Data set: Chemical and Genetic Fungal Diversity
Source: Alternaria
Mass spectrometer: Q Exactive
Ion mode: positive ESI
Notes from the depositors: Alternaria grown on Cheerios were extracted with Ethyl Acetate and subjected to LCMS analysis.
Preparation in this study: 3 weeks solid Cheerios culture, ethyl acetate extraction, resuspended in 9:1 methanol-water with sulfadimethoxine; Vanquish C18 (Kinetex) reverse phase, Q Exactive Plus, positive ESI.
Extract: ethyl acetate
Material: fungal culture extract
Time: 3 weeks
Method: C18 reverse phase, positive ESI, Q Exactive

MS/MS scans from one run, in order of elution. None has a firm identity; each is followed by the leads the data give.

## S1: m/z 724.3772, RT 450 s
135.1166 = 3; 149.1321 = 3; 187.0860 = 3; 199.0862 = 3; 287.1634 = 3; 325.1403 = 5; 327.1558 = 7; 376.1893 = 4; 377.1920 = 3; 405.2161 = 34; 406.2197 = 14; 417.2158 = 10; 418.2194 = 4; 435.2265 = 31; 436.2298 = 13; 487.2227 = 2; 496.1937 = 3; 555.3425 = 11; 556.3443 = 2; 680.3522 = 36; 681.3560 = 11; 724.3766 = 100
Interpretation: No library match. No confident formula. Small ions: 149.1321 C11H17+, 135.1166 C10H15+.

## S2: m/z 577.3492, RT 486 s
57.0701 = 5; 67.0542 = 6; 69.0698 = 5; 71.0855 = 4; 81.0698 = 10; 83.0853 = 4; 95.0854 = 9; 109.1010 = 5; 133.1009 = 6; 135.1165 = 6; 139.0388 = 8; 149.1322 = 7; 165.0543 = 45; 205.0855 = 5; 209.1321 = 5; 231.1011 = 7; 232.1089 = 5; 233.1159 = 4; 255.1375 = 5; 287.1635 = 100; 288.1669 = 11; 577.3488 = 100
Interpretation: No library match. Candidate ion formulas, none certain: C36H49O6+ (score 0.16, explains 95%). Small ions: 149.1322 C11H17+, 139.0388 C7H7O3+, 135.1165 C10H15+, 133.1009 C10H13+, 109.1010 C8H13+, 95.0854 C7H11+, 81.0698 C6H9+, 67.0542 C5H7+, 57.0701 C4H9+.

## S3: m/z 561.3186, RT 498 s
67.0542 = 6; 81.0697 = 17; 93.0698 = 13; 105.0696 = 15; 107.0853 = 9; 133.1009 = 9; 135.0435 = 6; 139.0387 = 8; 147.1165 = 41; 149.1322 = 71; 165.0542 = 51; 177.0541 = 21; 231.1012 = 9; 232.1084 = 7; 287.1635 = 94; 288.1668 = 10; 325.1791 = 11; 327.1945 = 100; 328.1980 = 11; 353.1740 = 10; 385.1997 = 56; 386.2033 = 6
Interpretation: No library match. Candidate ion formulas, none certain: C35H45O6+ (score 0.31, explains 91%). Small ions: 149.1322 C11H17+, 147.1165 C11H15+, 139.0387 C7H7O3+, 133.1009 C10H13+, 107.0853 C8H11+, 105.0696 C8H9+, 93.0698 C7H9+, 81.0697 C6H9+, 67.0542 C5H7+.

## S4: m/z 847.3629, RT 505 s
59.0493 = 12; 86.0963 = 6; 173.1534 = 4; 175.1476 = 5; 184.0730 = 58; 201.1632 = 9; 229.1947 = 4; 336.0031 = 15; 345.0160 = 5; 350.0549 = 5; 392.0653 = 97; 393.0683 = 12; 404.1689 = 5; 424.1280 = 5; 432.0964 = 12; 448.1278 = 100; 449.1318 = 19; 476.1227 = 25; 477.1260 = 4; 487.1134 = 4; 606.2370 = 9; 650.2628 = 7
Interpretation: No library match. No confident formula. Small ions: 86.0963 C5H12N+, 59.0493 C3H7O+.

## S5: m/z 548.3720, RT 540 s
81.0698 = 5 = C6H9+; 93.0697 = 3; 107.0853 = 3; 111.0438 = 11 = C6H7O2+; 149.1322 = 30 = C11H17+; 150.1355 = 3; 177.0543 = 6 = C10H9O3+; 261.1845 = 11 = C17H25O2+; 262.1879 = 3; 295.1691 = 3; 309.2782 = 5 = C20H37O2+; 311.2937 = 3; 327.1947 = 100 = C21H27O3+; 328.1980 = 11; 503.3145 = 6 = C33H43O4+ (loss of C2H7N)
Interpretation: Ion formula probably C35H50NO4+. A better scan would help confirm this. Estimated probability 0.79.

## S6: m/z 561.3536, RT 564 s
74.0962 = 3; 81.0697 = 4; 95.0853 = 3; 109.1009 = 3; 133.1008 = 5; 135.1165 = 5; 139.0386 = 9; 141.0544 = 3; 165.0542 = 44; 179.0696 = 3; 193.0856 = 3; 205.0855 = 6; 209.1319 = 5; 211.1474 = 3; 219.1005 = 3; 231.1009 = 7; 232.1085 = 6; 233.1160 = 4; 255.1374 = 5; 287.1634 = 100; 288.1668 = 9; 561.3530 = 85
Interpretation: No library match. Candidate ion formulas, none certain: C31H49N2O7+ (score 0.08, explains 100%). Small ions: 139.0386 C7H7O3+, 133.1008 C10H13+.

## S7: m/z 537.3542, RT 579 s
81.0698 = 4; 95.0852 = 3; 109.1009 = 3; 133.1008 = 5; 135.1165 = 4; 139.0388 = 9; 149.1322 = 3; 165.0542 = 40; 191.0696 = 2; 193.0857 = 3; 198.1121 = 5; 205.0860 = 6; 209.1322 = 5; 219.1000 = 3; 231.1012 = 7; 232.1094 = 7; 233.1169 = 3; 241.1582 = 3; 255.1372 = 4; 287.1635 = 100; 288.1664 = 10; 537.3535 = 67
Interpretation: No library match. No confident formula. Small ions: 139.0388 C7H7O3+, 133.1008 C10H13+.

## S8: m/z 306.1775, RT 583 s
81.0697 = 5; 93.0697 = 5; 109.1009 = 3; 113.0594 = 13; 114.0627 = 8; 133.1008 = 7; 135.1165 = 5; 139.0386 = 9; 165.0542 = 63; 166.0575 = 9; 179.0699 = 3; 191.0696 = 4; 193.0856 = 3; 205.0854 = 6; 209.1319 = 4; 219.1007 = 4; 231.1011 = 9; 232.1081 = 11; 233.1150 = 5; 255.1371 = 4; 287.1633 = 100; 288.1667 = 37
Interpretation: Ion formula probably C18H25O4+. The selected precursor is its M+1 isotope peak. Estimated probability 0.58.
